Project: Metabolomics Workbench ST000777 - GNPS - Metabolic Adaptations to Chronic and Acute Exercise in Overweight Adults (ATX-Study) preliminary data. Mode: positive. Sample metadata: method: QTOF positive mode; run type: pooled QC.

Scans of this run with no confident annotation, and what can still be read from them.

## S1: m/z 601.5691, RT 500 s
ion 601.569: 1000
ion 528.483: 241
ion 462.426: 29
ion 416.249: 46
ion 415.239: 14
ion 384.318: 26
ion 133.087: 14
Formula candidates: C39H73N2O2+ (score 0.12, explains 39%).

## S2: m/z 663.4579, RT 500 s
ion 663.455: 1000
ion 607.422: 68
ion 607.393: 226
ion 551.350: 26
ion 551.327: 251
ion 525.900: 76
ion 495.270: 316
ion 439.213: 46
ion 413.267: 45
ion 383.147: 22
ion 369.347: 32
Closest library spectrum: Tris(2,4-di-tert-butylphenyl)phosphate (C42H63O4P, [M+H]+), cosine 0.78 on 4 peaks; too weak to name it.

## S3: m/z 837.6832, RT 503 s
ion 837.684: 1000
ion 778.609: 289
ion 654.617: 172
Probably SM 42:1;O2, C47H95N2O6P, as [M+Na]+.
Assigned peaks: 778.609 C44H86NNaO6P+ (loss of C3H9N); 837.684 precursor

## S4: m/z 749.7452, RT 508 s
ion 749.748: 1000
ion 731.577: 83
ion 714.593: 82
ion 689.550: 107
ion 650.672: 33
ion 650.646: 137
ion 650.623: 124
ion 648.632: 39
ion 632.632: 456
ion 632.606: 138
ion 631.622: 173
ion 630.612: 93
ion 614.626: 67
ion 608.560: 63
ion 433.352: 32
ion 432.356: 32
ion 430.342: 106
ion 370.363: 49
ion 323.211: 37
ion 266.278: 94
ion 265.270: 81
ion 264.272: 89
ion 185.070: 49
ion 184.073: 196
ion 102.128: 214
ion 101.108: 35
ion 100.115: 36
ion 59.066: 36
Small ions: 102.128 C6H16N+, 101.108 C5H13N2+.

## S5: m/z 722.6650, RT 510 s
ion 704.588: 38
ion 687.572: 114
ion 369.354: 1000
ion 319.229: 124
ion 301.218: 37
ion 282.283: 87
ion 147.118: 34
Formula candidates: C45H88NO5+ (score 0.61, explains 62%). Top candidate: [M+NH4]+ of C45H84O5. Under C45H88NO5+: fragment formulas: 369.354 C27H45+, 319.229 C20H31O3+.

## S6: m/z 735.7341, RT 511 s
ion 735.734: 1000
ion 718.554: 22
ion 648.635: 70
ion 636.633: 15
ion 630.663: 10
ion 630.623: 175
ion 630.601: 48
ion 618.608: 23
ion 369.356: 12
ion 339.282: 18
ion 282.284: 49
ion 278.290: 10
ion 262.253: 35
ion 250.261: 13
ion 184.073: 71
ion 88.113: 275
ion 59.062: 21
Small ions: 88.113 C5H14N+, 59.062 C2H7N2+. Formula candidates: C47H95N2O3+ (score 0.15, explains 52%).

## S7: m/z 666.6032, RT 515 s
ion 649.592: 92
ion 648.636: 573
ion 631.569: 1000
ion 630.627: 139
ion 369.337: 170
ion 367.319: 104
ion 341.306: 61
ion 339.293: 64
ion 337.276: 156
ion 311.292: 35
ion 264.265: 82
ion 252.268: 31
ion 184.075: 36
Likely formula C41H76O5 ([M+NH4]+, ion C41H80NO5+). Class: Glycerolipids. This scan alone may not settle the call.
Assigned peaks: 337.276 C21H37O3+; 341.306 C21H41O3+; 369.337 C23H45O3+; 631.569 C41H75O4+ (loss of H2O + NH3)

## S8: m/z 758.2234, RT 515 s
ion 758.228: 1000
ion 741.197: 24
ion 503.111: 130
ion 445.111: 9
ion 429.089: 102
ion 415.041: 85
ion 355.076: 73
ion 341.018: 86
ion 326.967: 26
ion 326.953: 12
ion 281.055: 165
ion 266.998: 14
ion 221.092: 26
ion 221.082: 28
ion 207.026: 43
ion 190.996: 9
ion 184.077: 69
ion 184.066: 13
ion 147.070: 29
Likely siloxane background ion.

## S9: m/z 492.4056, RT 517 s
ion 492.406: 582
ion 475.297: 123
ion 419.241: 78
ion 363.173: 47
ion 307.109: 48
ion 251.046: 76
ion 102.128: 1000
Small ions: 102.128 C6H16N+. Formula candidates: C30H54NO4+ (score 0.11, explains 31%).

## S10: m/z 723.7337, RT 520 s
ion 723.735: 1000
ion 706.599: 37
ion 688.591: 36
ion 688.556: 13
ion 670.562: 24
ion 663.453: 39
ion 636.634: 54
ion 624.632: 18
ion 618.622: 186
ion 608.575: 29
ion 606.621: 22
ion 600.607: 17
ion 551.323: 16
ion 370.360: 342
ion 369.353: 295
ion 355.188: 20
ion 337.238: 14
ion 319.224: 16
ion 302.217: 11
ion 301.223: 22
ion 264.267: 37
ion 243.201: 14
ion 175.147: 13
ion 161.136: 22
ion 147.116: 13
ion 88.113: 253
Small ions: 88.113 C5H14N+. Formula candidates: C46H95N2O3+ (score 0.20, explains 46%).

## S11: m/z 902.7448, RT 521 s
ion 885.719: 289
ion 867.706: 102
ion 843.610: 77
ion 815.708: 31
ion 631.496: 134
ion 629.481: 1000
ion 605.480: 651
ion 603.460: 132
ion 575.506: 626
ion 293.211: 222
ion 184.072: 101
Best ion formula, uncertain: C55H100NO8+.
Assigned peaks: 293.211 C18H29O3+; 575.506 C37H67O4+; 605.480 C37H65O6+; 629.481 C39H65O6+; 631.496 C39H67O6+; 867.706 C55H95O7+ (loss of H2O + NH3); 885.719 C55H97O8+ (loss of NH3)

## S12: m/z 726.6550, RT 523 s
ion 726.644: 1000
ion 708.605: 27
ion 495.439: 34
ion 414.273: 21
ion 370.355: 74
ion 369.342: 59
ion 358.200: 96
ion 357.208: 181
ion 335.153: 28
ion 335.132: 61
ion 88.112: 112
Best ion formula, uncertain: C44H88NO6+. This scan alone may not settle the call.

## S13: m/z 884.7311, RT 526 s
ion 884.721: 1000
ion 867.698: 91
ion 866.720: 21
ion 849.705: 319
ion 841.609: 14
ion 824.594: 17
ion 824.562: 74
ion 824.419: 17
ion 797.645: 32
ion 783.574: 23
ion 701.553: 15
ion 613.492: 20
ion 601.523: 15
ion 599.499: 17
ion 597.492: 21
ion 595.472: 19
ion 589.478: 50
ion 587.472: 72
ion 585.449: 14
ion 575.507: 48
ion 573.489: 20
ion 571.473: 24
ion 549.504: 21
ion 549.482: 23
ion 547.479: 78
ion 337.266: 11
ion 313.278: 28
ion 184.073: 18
Best ion formula, uncertain: C55H98NO7+.
Assigned peaks: 547.479 C38H61NO+•; 549.504 C39H65O+; 571.473 C37H63O4+; 573.489 C37H65O4+; 575.507 C37H67O4+; 587.472 C37H63O5+; 595.472 C39H63O4+; 597.492 C39H65O4+; 601.523 C39H69O4+; 849.705 C55H93O6+ (loss of H2O + NH3)

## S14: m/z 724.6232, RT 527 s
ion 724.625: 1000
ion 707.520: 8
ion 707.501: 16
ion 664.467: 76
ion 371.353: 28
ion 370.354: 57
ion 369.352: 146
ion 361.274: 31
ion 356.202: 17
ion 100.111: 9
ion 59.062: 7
Probably CE 20:3;O2, C47H78O4, as [M+NH4]+.
Assigned peaks: 361.274 C23H37O3+; 369.352 C27H45+; 371.353 C23H47O3+; 724.625 precursor

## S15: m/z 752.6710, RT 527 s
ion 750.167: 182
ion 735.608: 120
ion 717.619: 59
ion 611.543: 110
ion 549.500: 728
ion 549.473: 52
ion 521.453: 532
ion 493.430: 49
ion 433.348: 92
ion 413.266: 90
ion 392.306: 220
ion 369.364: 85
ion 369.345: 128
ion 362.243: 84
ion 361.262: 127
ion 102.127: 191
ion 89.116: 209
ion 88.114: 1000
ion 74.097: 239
Best ion formula, uncertain: C46H90NO6+. This scan alone may not settle the call.

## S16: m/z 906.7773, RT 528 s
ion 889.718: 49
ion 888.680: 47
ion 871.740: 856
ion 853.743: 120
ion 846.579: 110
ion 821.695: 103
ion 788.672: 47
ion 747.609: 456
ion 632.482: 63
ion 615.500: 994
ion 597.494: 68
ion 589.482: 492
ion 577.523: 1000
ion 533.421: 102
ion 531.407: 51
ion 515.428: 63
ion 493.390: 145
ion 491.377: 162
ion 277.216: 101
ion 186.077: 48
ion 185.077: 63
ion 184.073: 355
Losses from the precursor: H2O + NH3 to 871.740. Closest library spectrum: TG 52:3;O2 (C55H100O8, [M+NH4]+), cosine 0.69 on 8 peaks; too weak to name it.

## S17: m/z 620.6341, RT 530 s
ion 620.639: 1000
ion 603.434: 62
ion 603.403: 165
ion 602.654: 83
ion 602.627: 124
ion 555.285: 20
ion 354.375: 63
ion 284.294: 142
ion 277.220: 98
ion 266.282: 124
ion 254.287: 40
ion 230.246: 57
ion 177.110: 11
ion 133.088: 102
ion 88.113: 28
Best ion formula, uncertain: C41H82NO2+.

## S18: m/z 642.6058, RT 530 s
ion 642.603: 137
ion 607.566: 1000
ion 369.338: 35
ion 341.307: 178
Best ion formula, uncertain: C39H80NO5+.
Assigned peaks: 341.307 C21H41O3+; 607.566 C39H75O4+ (loss of H2O + NH3); 642.603 precursor

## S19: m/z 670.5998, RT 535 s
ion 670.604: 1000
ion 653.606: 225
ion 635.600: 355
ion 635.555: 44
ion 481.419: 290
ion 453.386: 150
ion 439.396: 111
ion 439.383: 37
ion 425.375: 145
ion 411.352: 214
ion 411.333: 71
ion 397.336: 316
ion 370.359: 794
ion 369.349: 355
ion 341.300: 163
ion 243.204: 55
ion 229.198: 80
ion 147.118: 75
The ion is C40H80NO6+. This scan alone may not settle the call.
